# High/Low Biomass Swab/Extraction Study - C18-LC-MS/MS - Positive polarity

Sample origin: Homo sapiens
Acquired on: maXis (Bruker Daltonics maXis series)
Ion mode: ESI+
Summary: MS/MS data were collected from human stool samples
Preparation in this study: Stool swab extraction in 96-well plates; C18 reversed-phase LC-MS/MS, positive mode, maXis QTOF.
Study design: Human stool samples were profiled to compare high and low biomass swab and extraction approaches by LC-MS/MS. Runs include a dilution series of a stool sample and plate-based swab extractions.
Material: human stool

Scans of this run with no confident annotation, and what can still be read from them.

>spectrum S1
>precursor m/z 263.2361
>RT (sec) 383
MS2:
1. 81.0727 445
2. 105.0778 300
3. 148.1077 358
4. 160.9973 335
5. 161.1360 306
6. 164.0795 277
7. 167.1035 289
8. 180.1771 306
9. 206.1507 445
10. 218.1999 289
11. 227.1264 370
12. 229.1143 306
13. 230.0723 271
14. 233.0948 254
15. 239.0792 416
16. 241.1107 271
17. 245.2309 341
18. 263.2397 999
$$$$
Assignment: Composition C18H31O+; not identified further. This scan alone may not settle the call. Much of the strong signal is not assigned to this ion.

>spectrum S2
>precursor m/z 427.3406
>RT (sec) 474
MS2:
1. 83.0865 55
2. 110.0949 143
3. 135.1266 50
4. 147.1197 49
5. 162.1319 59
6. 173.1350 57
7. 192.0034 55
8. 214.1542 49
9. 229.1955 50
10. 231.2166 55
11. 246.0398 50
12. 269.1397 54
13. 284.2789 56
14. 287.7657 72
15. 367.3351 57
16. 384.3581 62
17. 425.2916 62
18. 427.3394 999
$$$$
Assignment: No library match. No confident formula. Fragments with one fitting formula: 83.0865 C6H11+.

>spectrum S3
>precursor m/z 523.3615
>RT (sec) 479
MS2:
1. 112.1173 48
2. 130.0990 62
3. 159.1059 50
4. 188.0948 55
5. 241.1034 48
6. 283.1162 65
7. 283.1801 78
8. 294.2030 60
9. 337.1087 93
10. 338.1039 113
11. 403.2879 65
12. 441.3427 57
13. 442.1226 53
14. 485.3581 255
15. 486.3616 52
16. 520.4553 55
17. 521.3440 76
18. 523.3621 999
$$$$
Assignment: Composition C28H52NaO7+; not identified further. This ion alone may not settle the call.

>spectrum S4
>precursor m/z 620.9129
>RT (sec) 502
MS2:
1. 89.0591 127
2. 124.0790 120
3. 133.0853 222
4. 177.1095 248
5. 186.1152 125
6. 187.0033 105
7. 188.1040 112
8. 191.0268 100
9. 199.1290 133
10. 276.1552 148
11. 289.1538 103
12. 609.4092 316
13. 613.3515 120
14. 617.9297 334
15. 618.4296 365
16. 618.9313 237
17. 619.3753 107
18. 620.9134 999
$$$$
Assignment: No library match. No confident formula. Fragments with one fitting formula: 89.0591 C4H9O2+. Often a marker: 89.0591 (polyethylene glycol unit); isomers are possible.

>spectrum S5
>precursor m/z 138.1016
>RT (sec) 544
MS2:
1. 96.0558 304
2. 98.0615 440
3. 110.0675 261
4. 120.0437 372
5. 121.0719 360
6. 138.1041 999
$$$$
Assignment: Ion formula probably C7H12N3+. This scan alone may not settle the call.

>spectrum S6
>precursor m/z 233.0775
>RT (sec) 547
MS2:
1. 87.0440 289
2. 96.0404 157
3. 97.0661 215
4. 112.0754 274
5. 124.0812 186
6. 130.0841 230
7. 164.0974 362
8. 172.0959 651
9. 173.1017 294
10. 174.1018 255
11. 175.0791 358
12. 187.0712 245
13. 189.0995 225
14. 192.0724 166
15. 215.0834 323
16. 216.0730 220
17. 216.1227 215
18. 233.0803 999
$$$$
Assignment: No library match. No confident formula. Losses from the precursor: CH2O2 to 187.0712. Fragments with one fitting formula: 97.0661 C6H9O+, 87.0440 C4H7O2+.
